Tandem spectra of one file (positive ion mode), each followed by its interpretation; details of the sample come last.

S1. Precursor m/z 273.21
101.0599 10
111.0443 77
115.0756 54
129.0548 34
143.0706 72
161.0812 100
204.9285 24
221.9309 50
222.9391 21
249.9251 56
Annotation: Unknown. Retention 0.5 min.

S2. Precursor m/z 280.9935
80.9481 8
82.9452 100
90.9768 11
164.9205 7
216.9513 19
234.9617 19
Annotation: Likely inorganic or metal-containing ion. Retention 0.6 min.

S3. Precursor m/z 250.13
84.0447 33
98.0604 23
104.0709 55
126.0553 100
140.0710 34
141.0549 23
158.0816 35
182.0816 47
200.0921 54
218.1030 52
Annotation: By mass alone: 158.0816 C7H12NO3+, 104.0709 C4H10NO2+, 98.0604 C5H8NO+, 84.0447 C4H6NO+. Commonly read as 84.0447 (glutamate or glutamine fragment), though other structures fit. Retention 1.5 min.

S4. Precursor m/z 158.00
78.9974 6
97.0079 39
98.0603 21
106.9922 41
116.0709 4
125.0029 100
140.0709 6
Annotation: Not annotated. Retention 1.5 min.

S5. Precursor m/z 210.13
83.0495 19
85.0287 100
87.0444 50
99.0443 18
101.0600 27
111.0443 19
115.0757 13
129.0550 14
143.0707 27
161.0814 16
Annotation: No confident match or formula. Retention 1.6 min.

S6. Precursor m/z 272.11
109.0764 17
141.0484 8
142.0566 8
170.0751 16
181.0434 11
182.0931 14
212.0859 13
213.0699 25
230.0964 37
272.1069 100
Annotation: Unassigned. Retention 1.6 min.

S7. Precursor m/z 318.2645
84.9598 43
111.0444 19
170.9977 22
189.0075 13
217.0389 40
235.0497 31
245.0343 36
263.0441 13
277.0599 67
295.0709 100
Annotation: By mass alone: 111.0444 C6H7O2+. Retention 1.8 min.

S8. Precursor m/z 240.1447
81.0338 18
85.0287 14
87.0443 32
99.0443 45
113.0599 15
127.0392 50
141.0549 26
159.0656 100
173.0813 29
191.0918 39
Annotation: No annotation. Retention 1.9 min.

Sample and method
Source given for the study: environmental samples
Acquired on: Q Exactive
Study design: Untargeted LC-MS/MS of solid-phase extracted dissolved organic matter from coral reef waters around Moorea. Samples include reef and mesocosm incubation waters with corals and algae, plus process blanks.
Extract: solid-phase extraction (PPL)
Material: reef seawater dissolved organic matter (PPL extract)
Setting: coral reef, Moorea
Study: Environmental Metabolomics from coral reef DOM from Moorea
